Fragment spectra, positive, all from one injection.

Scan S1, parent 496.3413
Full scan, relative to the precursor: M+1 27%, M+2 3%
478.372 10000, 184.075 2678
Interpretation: Ion formula probably C24H51NO7P+. A better scan would help confirm this. Some main peaks are unassigned, so the spectrum may be mixed. It comes off at 42.3 min. CE 35.

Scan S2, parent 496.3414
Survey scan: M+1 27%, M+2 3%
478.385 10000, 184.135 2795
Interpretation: Ion formula probably C24H51NO7P+. A better scan would help confirm this. Some main peaks are unassigned, so the spectrum may be mixed. It comes off at 42.3 min. CE 35.

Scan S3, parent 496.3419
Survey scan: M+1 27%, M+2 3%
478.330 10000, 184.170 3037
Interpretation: Ion formula probably C24H51NO7P+. A better scan would help confirm this. Estimated probability 0.70. It comes off at 42.3 min. CE 35.
Peak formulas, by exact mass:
  478.330 C24H49NO6P+
  184.170 C11H22NO+

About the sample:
Listed for the study as a whole: Physcomitrium patens, blank sample
MS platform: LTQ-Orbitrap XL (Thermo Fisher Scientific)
Sample: organism: Physcomitrium patens; strain: Gransden; tissue: gametophore; treatment: 34S treatment
Project: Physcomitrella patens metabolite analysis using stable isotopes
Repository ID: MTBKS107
